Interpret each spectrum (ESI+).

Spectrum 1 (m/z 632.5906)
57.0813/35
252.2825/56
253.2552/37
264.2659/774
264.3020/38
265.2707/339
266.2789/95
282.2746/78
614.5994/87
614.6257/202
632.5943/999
Best ion formula, uncertain: C39H79NNaO3+. This ion alone may not settle the call. Elutes at 508 s.

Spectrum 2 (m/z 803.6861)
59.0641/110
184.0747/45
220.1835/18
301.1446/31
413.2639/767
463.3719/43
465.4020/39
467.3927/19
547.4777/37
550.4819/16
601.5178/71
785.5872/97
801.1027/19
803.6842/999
Best ion formula, uncertain: C49H91N2O6+. This ion alone may not settle the call. Elutes at 562 s.

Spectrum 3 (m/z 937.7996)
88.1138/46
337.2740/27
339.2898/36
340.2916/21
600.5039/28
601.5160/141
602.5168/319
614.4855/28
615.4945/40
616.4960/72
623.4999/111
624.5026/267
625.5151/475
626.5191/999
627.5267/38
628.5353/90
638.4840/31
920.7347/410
Best ion formula, uncertain: C60H106NO6+. The selected precursor is its M+1 isotope peak. Elutes at 583 s.

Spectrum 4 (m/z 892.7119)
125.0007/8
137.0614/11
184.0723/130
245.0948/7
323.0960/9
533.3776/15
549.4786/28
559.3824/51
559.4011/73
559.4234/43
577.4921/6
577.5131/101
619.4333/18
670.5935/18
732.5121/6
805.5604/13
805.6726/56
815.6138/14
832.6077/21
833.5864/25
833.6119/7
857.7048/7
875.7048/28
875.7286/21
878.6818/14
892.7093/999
Best ion formula, uncertain: C53H99NO7P+. Elutes at 517 s.

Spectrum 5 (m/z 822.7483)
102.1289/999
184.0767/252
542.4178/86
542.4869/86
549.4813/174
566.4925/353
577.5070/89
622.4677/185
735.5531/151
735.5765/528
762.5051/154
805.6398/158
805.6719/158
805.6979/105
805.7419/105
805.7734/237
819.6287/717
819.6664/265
Best ion formula, uncertain: C51H100NO6+. This scan alone may not settle the call. Elutes at 575 s.

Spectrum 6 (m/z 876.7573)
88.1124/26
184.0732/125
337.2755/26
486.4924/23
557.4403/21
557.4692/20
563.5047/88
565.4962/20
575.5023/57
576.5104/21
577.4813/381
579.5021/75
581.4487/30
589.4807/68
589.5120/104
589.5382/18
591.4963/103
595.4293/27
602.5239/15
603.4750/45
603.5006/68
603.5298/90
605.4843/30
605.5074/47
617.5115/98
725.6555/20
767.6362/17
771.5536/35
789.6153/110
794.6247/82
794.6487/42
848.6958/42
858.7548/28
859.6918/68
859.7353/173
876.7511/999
Precursor loses NH3 to 859.7353. By mass alone: 88.1124 C5H14N+. Elutes at 565 s.

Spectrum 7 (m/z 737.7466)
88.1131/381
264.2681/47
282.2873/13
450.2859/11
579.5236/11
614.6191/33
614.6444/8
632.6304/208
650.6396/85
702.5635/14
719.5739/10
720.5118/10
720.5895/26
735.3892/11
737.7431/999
Ranked ion formulas (unconfirmed): C47H97N2O3+ 0.19. By mass alone: 88.1131 C5H14N+. Elutes at 535 s.

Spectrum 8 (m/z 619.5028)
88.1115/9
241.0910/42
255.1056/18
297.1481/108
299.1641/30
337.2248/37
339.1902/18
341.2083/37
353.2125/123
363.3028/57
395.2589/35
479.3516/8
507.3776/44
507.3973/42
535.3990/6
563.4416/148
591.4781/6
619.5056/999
Precursor loses C4H8 to 563.4416. By mass alone: 88.1115 C5H14N+. Elutes at 549 s.

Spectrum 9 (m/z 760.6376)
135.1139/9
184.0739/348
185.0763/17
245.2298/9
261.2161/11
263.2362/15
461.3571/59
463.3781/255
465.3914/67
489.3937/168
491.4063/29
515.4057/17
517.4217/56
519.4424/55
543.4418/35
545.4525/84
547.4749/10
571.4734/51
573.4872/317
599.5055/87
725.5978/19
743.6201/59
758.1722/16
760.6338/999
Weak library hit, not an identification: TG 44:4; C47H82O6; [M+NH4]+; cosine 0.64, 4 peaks. Elutes at 547 s.

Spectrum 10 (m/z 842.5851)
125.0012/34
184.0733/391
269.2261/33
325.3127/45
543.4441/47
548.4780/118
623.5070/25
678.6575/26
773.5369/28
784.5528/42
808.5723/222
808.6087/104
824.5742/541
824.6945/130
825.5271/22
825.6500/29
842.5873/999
Best ion formula, uncertain: C46H85NO10P+. Elutes at 568 s.

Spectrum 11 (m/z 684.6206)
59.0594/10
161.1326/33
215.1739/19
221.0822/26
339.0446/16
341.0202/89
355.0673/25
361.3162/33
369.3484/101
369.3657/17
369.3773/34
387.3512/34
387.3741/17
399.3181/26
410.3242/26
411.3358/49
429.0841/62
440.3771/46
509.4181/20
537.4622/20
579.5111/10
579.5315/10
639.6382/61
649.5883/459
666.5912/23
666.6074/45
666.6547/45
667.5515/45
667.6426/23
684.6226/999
Likely the lipid Cer 43:2;O2 (C43H83NO3, [M+Na]+). This ion alone may not settle the call. Elutes at 534 s.

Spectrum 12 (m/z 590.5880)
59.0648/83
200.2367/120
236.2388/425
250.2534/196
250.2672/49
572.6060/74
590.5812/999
Ranked ion formulas (unconfirmed): C39H76NO2+ 0.39. Elutes at 500 s.

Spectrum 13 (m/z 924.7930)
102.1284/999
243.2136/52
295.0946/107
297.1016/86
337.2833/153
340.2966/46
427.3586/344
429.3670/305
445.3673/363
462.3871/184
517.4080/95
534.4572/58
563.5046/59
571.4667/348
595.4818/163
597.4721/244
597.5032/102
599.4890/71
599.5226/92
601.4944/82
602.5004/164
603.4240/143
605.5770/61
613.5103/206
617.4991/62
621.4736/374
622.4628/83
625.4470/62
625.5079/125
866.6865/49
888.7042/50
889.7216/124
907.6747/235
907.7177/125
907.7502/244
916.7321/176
Best ion formula, uncertain: C59H106NO6+. This scan alone may not settle the call. Elutes at 581 s.

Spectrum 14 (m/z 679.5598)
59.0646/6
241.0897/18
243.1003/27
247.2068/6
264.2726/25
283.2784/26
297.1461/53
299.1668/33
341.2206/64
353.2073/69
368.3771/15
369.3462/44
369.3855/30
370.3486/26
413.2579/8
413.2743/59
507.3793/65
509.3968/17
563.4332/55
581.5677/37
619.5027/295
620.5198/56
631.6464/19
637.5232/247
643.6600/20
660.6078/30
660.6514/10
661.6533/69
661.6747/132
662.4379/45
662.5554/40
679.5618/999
Best ion formula, uncertain: C45H75O4+. This ion alone may not settle the call. Elutes at 549 s.

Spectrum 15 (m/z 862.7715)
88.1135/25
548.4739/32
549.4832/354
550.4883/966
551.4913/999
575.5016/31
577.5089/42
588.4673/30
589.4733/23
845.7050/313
Best ion formula, uncertain: C54H102NO6+. The selected precursor is its M+2 isotope peak. Elutes at 582 s.

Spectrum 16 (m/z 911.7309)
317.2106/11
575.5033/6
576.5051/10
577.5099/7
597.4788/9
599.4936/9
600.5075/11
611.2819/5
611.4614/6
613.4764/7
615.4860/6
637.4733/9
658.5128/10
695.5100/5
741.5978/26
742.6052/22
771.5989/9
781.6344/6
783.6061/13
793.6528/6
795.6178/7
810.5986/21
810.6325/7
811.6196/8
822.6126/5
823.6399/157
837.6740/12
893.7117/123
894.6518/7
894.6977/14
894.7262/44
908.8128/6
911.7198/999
Best ion formula, uncertain: C55H100NaO8+. Elutes at 555 s.

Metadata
Organism or sample type: Homo sapiens
Time: visit 3
Material: plasma
Clinical group: metabolic syndrome
Dataset: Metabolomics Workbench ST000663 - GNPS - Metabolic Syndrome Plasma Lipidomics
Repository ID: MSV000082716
